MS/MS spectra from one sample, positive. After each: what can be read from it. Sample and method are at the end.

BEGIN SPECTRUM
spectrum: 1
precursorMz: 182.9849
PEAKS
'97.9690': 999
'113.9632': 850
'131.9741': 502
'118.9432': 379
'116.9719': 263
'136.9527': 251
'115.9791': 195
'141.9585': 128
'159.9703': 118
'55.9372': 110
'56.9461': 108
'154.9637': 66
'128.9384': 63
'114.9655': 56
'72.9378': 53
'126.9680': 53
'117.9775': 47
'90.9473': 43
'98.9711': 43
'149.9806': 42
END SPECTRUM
Reads as inorganic or metal-containing ion. RT = 803 s

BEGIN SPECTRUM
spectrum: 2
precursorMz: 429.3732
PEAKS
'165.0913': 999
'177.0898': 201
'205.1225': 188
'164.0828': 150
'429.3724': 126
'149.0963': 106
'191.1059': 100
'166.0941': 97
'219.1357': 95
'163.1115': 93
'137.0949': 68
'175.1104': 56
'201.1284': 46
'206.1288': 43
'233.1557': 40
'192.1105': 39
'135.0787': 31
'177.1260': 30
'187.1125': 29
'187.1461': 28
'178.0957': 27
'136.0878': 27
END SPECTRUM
Tentative composition C29H49O2+. A better scan would help confirm this. RT = 668 s.
Annotated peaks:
149.0963 C10H13O+
163.1115 C11H15O+
164.0828 C10H12O2+•
165.0913 C10H13O2+
191.1059 C12H15O2+
201.1284 C14H17O+
205.1225 C13H17O2+
429.3724 precursor

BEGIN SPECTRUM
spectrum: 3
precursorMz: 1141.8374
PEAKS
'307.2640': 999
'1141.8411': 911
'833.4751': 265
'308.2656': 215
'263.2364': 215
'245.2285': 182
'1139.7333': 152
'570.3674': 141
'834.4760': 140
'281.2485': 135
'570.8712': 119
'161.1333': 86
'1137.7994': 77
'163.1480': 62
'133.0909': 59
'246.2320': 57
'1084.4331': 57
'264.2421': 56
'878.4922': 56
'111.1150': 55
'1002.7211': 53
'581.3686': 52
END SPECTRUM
Fragments with one fitting formula: 163.1480 C12H19+, 161.1333 C12H17+. No formula scored well. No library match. RT = 683 s

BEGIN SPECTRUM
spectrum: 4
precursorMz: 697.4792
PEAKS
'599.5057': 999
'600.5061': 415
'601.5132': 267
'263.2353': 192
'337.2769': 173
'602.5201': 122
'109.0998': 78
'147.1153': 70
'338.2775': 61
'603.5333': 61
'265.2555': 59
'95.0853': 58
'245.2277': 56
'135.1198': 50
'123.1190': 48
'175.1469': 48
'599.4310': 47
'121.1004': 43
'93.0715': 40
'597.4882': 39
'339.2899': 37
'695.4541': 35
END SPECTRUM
Tentative composition C39H70O8P+. A better scan would help confirm this. RT = 582 s

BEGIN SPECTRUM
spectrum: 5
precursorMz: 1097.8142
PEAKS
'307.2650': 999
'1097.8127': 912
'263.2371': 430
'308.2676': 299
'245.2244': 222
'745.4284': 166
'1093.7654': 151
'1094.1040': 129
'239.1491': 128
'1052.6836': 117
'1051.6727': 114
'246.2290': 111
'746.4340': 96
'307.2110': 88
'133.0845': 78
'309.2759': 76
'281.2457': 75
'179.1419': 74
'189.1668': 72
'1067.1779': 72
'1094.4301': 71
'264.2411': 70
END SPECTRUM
No formula scored well. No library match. RT = 765 s

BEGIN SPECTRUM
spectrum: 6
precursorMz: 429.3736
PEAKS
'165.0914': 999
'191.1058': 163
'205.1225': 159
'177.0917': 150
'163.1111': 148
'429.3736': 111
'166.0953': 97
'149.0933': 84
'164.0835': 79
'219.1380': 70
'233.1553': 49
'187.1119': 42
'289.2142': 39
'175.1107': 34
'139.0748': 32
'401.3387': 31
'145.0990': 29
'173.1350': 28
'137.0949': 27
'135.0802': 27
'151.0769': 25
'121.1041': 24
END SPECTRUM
Ion C29H49O2+, likely [M+H]+ of C29H48O2; structure open. Likely class: Prenol lipids. RT = 794 s.
Possible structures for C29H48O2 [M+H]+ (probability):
C=C(C)CCCC(C)CCCC(C)CCCC1(C)CCc2c(C)c(O)c(C)c(C)c2O1 0.30
C=C(C)C(CCC(C)CCCC(C)C)CCC1(C)CCc2c(C)c(O)c(C)c(C)c2O1 0.03
something else 0.67
Annotated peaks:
163.1111 C11H15O+
165.0914 C10H13O2+
177.0917 C11H13O2+
187.1119 C13H15O+
205.1225 C13H17O2+
219.1380 C14H19O2+
429.3736 precursor

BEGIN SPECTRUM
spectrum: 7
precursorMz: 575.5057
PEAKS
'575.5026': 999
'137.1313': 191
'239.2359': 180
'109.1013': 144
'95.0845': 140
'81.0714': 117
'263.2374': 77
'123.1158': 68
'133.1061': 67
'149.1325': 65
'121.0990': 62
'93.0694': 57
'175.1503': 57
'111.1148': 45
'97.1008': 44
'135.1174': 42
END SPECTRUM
The ion is C37H67O4+. A better scan would help confirm this. RT = 587 s

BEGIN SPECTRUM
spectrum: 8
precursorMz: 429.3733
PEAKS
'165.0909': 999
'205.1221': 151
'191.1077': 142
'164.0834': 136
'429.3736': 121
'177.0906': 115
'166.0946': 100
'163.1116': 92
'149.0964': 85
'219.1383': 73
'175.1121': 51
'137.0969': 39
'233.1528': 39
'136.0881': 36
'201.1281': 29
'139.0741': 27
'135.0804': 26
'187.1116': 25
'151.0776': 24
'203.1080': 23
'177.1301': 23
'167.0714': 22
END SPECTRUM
Ion C29H49O2+, likely [M+H]+ of C29H48O2; structure open. Likely class: Prenol lipids. RT = 635 s.
Possible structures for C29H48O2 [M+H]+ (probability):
C=C(C)CCCC(C)CCCC(C)CCCC1(C)CCc2c(C)c(O)c(C)c(C)c2O1 0.30
C=C(C)C(CCC(C)CCCC(C)C)CCC1(C)CCc2c(C)c(O)c(C)c(C)c2O1 0.03
something else 0.67
Annotated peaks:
149.0964 C10H13O+
163.1116 C11H15O+
164.0834 C10H12O2+•
165.0909 C10H13O2+
175.1121 C12H15O+
177.0906 C11H13O2+
191.1077 C12H15O2+
205.1221 C13H17O2+
219.1383 C14H19O2+
429.3736 precursor

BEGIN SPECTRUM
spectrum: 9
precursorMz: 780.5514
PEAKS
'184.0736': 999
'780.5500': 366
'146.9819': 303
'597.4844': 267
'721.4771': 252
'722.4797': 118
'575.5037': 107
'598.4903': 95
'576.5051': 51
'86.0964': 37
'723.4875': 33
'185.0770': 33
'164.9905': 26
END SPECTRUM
Tentative composition C42H80NNaO8P+. Likely class: Glycerophospholipids. RT = 792 s.
Annotated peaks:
146.9819 C2H5NaO4P+
721.4771 C39H71NaO8P+ loss of C3H9N
780.5500 precursor

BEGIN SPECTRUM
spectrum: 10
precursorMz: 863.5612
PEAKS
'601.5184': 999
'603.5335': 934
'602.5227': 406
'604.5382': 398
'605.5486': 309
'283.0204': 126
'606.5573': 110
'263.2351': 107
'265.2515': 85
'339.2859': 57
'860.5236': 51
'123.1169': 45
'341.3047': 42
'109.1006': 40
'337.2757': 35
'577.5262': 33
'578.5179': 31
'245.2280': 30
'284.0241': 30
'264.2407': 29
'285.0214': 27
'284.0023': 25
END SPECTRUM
Ion C45H84O13P+, likely [M+H]+ of C45H83O13P; structure open. RT = 607 s.
Annotated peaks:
109.1006 C8H13+
123.1169 C9H15+
341.3047 C21H41O3+
601.5184 C39H69O4+
603.5335 C39H71O4+
605.5486 C39H73O4+

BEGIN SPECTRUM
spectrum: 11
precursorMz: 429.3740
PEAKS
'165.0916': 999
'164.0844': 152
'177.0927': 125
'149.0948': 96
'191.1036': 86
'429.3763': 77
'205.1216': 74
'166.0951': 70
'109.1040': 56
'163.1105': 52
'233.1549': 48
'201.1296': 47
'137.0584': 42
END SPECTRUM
The ion is C29H49O2+. Likely class: Prenol lipids. A better scan would help confirm this. RT = 582 s.
Possible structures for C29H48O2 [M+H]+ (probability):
C=C(C)CCCC(C)CCCC(C)CCCC1(C)CCc2c(C)c(O)c(C)c(C)c2O1 0.30
C=C(C)C(CCC(C)CCCC(C)C)CCC1(C)CCc2c(C)c(O)c(C)c(C)c2O1 0.03
something else 0.67
Annotated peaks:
165.0916 C10H13O2+
205.1216 C13H17O2+
429.3763 precursor

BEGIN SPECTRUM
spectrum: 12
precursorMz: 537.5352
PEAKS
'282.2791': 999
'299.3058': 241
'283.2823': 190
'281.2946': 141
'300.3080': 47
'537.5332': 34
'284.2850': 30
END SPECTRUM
Tentatively N-[2-(hexadecanoylamino)ethyl]hexadecanamide, CCCCCCCCCCCCCCCC(=O)NCCNC(=O)CCCCCCCCCCCCCCC or a related isomer (C34H68N2O2, [M+H]+). Likely class: Fatty Acyls. RT = 718 s.
Possible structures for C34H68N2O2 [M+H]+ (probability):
N-[2-(hexadecanoylamino)ethyl]hexadecanamide, CCCCCCCCCCCCCCCC(=O)NCCNC(=O)CCCCCCCCCCCCCCC 0.53
something else 0.47
Annotated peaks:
281.2946 C18H37N2+
282.2791 C18H36NO+
299.3058 C18H39N2O+
537.5332 precursor

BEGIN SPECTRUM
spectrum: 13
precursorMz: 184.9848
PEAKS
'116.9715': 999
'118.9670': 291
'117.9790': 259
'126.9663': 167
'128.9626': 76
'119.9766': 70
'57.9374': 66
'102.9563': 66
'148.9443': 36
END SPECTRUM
Reads as inorganic or metal-containing ion. RT = 713 s

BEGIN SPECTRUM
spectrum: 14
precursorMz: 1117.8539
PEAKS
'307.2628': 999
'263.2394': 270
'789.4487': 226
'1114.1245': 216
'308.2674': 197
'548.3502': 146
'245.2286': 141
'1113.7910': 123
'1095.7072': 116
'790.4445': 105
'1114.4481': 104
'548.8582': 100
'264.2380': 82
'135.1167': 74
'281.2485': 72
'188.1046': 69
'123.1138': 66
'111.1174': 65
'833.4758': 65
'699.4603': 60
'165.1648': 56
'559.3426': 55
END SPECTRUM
Fragments with one fitting formula: 135.1167 C10H15+, 111.1174 C8H15+. No formula scored well. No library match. RT = 752 s

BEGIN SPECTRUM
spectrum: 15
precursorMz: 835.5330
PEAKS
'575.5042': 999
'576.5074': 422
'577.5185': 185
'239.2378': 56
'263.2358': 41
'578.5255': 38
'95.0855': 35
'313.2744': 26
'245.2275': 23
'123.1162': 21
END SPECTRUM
A weak lead: PI 34:2, C43H79O13P, [M+H]+. RT = 616 s.
Annotated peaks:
239.2378 C16H31O+
575.5042 C37H67O4+
577.5185 C37H69O4+

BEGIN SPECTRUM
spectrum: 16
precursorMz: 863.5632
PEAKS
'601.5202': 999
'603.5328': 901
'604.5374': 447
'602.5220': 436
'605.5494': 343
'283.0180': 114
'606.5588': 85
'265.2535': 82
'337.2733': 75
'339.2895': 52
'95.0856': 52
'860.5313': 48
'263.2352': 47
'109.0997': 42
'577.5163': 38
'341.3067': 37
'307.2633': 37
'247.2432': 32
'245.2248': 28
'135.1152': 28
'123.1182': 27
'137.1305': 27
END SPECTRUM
Ion C45H84O13P+, likely [M+H]+ of C45H83O13P; structure open. RT = 605 s.
Annotated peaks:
95.0856 C7H11+
265.2535 C18H33O+
337.2733 C21H37O3+
339.2895 C21H39O3+
601.5202 C39H69O4+
605.5494 C39H73O4+

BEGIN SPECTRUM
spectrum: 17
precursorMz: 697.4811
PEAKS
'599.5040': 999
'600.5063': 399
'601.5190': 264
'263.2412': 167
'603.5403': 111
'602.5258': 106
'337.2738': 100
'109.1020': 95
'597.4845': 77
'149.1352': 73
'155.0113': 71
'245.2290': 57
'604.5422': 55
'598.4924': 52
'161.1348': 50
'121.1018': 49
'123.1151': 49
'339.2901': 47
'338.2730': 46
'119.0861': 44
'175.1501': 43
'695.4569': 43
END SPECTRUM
A weak lead: PA 36:4, C39H69O8P, [M+H]+. RT = 595 s.
Annotated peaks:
109.1020 C8H13+
119.0861 C9H11+
121.1018 C9H13+
155.0113 C3H8O5P+
337.2738 C21H37O3+
339.2901 C21H39O3+
599.5040 C39H67O4+ loss of H3PO4
601.5190 C39H69O4+ loss of HO4P
602.5258 C39H70O4+•

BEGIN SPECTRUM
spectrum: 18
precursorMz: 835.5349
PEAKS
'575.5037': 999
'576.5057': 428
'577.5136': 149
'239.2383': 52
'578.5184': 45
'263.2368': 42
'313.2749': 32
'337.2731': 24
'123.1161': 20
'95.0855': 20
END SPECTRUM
A weak lead: PI 34:2, C43H79O13P, [M+H]+. RT = 584 s.
Annotated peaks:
263.2368 C18H31O+
575.5037 C37H67O4+

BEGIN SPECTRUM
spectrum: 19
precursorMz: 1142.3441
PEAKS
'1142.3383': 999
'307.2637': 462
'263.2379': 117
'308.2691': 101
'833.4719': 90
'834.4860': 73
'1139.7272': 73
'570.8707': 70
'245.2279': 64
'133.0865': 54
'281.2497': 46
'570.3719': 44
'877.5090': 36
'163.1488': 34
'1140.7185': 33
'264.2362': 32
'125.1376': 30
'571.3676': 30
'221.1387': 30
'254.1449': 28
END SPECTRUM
Fragments with one fitting formula: 163.1488 C12H19+, 133.0865 C6H13O3+. No formula scored well. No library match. RT = 771 s

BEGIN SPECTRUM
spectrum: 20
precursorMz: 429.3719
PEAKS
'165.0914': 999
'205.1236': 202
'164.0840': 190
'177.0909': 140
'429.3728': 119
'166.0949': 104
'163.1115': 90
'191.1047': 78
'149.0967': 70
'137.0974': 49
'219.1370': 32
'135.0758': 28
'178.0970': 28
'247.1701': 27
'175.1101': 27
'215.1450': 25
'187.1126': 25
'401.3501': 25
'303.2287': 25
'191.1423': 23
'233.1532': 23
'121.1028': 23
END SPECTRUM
Ion C29H49O2+, likely [M+H]+ of C29H48O2; structure open. Likely class: Prenol lipids. RT = 592 s.
Possible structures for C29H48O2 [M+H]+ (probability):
C=C(C)CCCC(C)CCCC(C)CCCC1(C)CCc2c(C)c(O)c(C)c(C)c2O1 0.30
C=C(C)C(CCC(C)CCCC(C)C)CCC1(C)CCc2c(C)c(O)c(C)c(C)c2O1 0.03
something else 0.67
Annotated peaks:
149.0967 C10H13O+
163.1115 C11H15O+
164.0840 C10H12O2+•
165.0914 C10H13O2+
177.0909 C11H13O2+
429.3728 precursor

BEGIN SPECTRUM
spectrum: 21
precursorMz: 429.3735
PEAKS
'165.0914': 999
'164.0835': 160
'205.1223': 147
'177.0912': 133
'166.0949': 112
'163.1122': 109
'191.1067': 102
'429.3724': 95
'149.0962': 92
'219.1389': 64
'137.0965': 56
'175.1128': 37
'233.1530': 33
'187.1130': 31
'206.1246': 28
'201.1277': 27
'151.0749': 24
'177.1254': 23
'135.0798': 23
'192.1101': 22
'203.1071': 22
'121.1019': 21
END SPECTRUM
Ion C29H49O2+, likely [M+H]+ of C29H48O2; structure open. Likely class: Prenol lipids. RT = 603 s.
Possible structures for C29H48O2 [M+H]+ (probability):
C=C(C)CCCC(C)CCCC(C)CCCC1(C)CCc2c(C)c(O)c(C)c(C)c2O1 0.30
C=C(C)C(CCC(C)CCCC(C)C)CCC1(C)CCc2c(C)c(O)c(C)c(C)c2O1 0.03
something else 0.67
Annotated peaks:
137.0965 C9H13O+
149.0962 C10H13O+
163.1122 C11H15O+
164.0835 C10H12O2+•
165.0914 C10H13O2+
177.0912 C11H13O2+
191.1067 C12H15O2+
205.1223 C13H17O2+
219.1389 C14H19O2+
429.3724 precursor

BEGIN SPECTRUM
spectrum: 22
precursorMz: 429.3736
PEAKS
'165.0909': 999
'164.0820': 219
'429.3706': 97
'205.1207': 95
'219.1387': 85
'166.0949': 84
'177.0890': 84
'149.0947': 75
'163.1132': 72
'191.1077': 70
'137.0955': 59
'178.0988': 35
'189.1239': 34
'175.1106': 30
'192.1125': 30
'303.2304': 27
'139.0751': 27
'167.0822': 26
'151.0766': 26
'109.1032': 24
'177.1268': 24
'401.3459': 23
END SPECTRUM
Ion C29H49O2+, likely [M+H]+ of C29H48O2; structure open. Likely class: Prenol lipids. A better scan would help confirm this. RT = 590 s.
Possible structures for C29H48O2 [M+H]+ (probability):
Cc1c(C)c2c(c(C)c1O)CCC(C)(C=CCC(C)CCCC(C)CCCC(C)C)O2 0.17
Cc1c(C)c2c(c(C)c1O)CCC(C)(CCCC(C)CCCC(C)CCC1CC1C)O2 0.05
C=C(C)C(CCC(C)CCCC(C)C)CCC1(C)CCc2c(C)c(O)c(C)c(C)c2O1 0.04
CCCCCCCCCCCCCC=CCC1(C)CCc2c(C)c(O)c(C)c(C)c2O1 0.03
something else 0.71
Annotated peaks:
137.0955 C9H13O+
165.0909 C10H13O2+
191.1077 C12H15O2+
219.1387 C14H19O2+
429.3706 precursor

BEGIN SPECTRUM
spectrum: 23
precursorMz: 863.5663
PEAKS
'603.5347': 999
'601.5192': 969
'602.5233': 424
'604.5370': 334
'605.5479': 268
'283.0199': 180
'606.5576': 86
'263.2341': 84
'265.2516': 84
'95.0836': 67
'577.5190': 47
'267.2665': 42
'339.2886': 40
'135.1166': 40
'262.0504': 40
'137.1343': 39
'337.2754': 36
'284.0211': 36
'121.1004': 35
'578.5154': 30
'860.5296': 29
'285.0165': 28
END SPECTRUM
Ion C45H84O13P+, likely [M+H]+ of C45H83O13P; structure open. RT = 602 s.
Annotated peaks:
339.2886 C21H39O3+
577.5190 C37H69O4+
601.5192 C39H69O4+
603.5347 C39H71O4+

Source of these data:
Source given for the study: food metagenome
Instrument: maXis
Preparation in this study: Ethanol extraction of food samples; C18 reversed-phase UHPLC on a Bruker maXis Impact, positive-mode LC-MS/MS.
Run details: method: C18 RP-UHPLC, positive mode, maXis Impact; extract: ethanol; material: pita bread; food group: Bread_pita
Data set: GFOP - Food - Plate15 grain
Tags: Global FoodOmics, GFOP, food, grain, metabolome, microbiome
MassIVE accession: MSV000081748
